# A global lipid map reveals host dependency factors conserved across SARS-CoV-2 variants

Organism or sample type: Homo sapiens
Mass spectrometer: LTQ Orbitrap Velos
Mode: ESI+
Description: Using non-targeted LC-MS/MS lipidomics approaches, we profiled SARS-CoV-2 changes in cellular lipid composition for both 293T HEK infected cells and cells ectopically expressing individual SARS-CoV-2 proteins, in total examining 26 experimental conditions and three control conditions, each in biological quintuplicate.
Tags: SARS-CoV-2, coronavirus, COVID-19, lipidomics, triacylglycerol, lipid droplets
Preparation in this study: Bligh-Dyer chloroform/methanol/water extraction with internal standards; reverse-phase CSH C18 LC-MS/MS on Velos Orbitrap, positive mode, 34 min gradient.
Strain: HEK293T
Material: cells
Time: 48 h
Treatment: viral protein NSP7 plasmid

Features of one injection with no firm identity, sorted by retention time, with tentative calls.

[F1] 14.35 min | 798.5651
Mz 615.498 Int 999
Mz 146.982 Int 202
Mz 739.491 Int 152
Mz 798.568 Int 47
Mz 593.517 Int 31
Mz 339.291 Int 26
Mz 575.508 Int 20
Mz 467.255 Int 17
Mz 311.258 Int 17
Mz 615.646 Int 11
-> Ion C42H82NNaO9P+, likely [M+Na]+ of C42H82NO9P; structure open. Estimated probability 0.76.
Assigned peaks: 798.568 = C42H82NNaO9P+ (precursor); 739.491 = C39H73NaO9P+ loss of C3H9N; 615.498 = C37H68NaO5+ loss of C5H14NO4P; 146.982 = C2H5NaO4P+

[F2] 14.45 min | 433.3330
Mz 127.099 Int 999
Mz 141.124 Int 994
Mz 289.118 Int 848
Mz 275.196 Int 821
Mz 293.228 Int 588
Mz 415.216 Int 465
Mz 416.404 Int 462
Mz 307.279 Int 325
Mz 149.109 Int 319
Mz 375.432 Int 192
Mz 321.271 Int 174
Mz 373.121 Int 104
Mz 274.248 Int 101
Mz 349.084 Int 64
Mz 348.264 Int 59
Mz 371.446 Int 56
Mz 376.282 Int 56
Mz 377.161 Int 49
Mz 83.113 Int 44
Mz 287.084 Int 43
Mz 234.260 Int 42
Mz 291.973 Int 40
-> Tentative composition C27H45O4+. Some main peaks are unassigned, so the spectrum may be mixed.

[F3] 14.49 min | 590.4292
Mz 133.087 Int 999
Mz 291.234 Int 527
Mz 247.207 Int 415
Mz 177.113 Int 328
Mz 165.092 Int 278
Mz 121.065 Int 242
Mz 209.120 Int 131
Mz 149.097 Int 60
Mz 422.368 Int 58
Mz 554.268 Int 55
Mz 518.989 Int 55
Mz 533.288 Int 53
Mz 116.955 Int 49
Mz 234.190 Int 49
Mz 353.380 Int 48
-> [M+NH4]+ of C31H56O9; a weak lead is CCCCCCCCCc1ccc(OCCOCCOCCOCCOCCOCCOCCOCCO)cc1 or something close to it. Estimated probability 0.52.
Assigned peaks: 353.380 = C24H49O+; 291.234 = C19H31O2+; 247.207 = C17H27O+; 165.092 = C10H13O2+; 149.097 = C10H13O+; 121.065 = C8H9O+
Possible structures for C31H56O9 [M+NH4]+ (probability): CCCCCCCCCc1ccc(OCCOCCOCCOCCOCCOCCOCCOCCO)cc1: 34%; CCC(C)CCC(CC)c1ccc(OCCOCCOCCOCCOCCOCCOCCOCCO)cc1: 4%; CCCCCCC(C)(C)c1ccc(OCCOCCOCCOCCOCCOCCOCCOCCO)cc1: 4%; CCCCC(CCCC)c1ccc(OCCOCCOCCOCCOCCOCCOCCOCCO)cc1: 3%; none of these: 55%

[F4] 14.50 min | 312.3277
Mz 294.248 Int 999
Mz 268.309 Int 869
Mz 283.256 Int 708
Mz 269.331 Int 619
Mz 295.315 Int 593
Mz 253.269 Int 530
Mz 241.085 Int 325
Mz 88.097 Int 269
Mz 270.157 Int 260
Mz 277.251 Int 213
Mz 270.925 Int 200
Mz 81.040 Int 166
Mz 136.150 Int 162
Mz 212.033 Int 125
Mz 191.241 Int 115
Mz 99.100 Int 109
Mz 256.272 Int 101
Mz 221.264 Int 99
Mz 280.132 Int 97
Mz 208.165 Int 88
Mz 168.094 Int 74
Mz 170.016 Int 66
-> Tentative composition C20H42NO+. This scan alone may not settle the call. Some main peaks are unassigned, so the spectrum may be mixed.

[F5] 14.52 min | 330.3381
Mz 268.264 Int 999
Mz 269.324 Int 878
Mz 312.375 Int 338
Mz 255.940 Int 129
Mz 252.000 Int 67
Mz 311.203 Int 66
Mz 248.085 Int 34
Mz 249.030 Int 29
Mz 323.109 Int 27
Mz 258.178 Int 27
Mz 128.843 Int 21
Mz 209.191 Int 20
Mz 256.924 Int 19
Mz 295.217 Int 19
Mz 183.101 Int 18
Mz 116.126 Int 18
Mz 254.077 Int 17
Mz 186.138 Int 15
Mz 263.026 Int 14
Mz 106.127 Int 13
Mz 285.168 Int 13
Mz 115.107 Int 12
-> Composition C20H44NO2+; not identified further. This scan alone may not settle the call. Some main peaks are unassigned, so the spectrum may be mixed.

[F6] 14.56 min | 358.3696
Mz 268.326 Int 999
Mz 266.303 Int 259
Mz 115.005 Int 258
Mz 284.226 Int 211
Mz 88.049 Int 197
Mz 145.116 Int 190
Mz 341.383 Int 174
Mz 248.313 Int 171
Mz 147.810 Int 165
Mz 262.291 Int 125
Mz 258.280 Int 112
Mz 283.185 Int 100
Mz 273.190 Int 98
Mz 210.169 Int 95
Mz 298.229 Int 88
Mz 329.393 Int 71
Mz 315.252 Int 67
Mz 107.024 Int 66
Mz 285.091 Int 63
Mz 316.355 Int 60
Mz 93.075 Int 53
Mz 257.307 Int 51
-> Tentative composition C22H48NO2+.

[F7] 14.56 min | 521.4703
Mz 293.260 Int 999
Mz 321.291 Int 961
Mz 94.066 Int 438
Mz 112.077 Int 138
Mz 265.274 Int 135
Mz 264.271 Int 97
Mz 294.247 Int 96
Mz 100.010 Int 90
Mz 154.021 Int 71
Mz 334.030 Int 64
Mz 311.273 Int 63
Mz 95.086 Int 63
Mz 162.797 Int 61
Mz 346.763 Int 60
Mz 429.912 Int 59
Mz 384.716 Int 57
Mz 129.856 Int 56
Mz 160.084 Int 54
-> Ranked ion formulas (unconfirmed): C32H61N2O3+ (53% of fragment height). The first would be C32H60N2O3 as [M+H]+. Under C32H61N2O3+: fragments: 321.291 C20H37N2O+, 293.260 C18H33N2O+, 264.271 C18H34N+, 112.077 C6H10NO+, 95.086 C7H11+, 94.066 C6H8N+. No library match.

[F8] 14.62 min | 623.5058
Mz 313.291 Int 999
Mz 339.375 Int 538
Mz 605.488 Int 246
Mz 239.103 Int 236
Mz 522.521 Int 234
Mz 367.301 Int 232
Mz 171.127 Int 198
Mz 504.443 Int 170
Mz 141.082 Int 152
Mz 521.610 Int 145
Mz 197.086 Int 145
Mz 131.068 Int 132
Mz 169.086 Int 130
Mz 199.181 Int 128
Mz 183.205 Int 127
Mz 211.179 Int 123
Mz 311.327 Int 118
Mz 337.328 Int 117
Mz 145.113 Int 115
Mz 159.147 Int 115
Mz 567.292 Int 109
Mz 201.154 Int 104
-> Tentative composition C41H67O4+. Some main peaks are unassigned, so the spectrum may be mixed.

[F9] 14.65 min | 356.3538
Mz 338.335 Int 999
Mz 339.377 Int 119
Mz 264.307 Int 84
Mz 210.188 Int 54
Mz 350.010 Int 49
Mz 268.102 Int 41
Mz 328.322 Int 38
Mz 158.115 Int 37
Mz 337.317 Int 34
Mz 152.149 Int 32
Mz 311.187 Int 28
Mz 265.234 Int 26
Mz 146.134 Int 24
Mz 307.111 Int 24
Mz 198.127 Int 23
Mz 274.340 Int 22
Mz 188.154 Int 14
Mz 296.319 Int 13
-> Tentative composition C22H46NO2+. Some main peaks are unassigned, so the spectrum may be mixed.

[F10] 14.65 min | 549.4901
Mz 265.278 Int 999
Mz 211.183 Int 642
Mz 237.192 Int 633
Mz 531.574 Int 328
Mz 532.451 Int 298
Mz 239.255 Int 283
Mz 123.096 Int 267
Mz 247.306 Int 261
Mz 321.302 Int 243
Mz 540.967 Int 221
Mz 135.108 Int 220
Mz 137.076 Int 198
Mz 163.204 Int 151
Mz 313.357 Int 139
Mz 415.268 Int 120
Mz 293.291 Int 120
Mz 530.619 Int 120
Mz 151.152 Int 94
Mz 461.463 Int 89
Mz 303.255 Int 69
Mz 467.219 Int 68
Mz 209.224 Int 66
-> Composition C35H65O4+; not identified further. This scan alone may not settle the call. Some main peaks are unassigned, so the spectrum may be mixed.

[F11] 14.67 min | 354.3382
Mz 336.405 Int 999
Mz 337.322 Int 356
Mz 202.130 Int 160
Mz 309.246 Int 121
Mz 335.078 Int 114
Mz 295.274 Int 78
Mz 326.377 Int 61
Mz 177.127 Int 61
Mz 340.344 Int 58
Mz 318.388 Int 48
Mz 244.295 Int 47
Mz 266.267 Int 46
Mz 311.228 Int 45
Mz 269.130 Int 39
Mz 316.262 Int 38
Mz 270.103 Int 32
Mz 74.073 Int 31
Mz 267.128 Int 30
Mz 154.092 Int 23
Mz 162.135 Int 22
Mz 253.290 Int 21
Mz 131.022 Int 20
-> Tentative composition C22H44NO2+. Some main peaks are unassigned, so the spectrum may be mixed.

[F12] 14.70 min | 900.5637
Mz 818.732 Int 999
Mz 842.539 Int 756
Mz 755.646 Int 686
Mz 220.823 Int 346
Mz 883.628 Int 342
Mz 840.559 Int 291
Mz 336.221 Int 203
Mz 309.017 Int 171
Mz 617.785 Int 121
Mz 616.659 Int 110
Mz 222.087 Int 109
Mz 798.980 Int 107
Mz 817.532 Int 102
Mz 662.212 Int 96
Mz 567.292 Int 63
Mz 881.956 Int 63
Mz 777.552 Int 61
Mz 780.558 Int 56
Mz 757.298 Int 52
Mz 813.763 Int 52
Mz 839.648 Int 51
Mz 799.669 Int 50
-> Tentative composition C47H83NO13P+. This scan alone may not settle the call. Some main peaks are unassigned, so the spectrum may be mixed.

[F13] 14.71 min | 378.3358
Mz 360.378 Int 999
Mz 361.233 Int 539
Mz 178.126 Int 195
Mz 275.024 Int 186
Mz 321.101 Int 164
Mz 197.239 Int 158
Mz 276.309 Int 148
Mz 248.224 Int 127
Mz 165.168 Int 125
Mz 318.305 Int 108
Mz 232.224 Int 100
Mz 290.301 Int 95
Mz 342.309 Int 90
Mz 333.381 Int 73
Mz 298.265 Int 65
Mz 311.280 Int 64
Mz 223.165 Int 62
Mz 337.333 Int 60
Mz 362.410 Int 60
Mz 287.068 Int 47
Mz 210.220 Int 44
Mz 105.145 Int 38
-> Composition C22H45NNaO2+; not identified further. This ion alone may not settle the call. Some main peaks are unassigned, so the spectrum may be mixed.

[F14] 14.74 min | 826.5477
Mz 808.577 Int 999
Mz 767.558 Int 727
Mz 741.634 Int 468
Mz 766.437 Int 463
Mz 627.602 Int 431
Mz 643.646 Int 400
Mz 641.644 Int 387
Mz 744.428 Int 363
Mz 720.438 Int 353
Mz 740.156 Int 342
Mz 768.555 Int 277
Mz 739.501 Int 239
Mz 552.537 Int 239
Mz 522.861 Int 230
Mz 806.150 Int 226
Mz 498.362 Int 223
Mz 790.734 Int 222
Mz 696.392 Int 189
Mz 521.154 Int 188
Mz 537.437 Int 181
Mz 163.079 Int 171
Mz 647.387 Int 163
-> Tentative composition C41H81NO13P+. This ion alone may not settle the call. Some main peaks are unassigned, so the spectrum may be mixed.

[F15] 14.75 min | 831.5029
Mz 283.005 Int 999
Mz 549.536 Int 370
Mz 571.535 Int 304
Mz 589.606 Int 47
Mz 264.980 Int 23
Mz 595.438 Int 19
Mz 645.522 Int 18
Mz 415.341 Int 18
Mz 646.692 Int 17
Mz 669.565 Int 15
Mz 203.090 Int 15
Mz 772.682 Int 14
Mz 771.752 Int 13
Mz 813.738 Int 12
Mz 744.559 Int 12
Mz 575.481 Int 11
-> Tentative composition C41H77NaO13P+. This scan alone may not settle the call.

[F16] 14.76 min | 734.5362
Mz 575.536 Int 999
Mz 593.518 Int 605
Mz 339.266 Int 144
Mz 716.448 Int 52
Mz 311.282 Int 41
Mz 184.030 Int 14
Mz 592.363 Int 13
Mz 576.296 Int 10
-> Tentative composition C39H77NO9P+. Estimated probability 0.74.
Assigned peaks: 593.518 = C37H69O5+ loss of C2H8NO4P

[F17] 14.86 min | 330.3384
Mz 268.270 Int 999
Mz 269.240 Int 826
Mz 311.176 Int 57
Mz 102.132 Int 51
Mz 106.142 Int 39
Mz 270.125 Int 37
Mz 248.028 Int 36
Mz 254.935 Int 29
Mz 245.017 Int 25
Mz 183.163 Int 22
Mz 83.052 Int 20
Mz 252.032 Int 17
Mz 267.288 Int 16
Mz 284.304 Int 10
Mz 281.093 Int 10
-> Tentative composition C20H44NO2+. This scan alone may not settle the call. Some main peaks are unassigned, so the spectrum may be mixed.

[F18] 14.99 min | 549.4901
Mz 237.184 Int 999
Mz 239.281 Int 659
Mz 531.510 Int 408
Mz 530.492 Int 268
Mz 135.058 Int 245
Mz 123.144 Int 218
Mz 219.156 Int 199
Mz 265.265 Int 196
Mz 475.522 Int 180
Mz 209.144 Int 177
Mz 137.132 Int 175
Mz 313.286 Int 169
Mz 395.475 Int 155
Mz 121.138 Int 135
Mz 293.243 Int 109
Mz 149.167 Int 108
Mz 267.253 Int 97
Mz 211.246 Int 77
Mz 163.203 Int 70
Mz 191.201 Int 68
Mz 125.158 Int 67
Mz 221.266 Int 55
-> Composition C35H65O4+; not identified further. This scan alone may not settle the call. Some main peaks are unassigned, so the spectrum may be mixed.

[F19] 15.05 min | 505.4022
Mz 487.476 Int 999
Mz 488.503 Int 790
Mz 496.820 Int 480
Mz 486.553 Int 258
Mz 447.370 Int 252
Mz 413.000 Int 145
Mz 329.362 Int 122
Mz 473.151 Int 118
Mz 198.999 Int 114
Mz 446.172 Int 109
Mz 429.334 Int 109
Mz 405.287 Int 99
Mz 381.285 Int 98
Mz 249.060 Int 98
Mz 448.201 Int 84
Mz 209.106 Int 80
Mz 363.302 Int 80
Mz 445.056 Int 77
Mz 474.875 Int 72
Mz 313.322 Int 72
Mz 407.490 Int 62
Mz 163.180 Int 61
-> Tentative composition C30H53N2O4+. This scan alone may not settle the call. Some main peaks are unassigned, so the spectrum may be mixed.

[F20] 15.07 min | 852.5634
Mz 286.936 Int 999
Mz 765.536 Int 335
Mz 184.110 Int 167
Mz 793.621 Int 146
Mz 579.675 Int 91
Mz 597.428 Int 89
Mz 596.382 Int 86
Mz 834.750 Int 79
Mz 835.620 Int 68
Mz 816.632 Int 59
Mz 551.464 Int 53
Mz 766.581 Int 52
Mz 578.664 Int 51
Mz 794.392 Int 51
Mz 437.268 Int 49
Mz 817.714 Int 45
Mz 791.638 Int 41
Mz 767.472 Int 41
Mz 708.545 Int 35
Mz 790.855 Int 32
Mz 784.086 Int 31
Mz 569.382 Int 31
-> Tentative composition C48H79NNaO10+. This ion alone may not settle the call. Some main peaks are unassigned, so the spectrum may be mixed.

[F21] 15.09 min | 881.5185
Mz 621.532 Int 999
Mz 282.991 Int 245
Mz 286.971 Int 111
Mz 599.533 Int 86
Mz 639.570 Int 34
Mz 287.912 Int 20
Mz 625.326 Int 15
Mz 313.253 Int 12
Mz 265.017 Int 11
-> Tentatively the lipid PI 36:4 (C45H79O13P, [M+Na]+). This ion alone may not settle the call. Estimated probability 0.68.
Assigned peaks: 621.532 = C35H73O8+

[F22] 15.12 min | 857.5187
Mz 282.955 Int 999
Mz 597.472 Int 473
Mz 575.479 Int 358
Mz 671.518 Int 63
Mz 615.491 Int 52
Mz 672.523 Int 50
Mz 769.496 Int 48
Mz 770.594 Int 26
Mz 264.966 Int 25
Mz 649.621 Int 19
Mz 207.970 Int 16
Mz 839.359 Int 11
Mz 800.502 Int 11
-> Tentative composition C43H79NaO13P+. This scan alone may not settle the call.
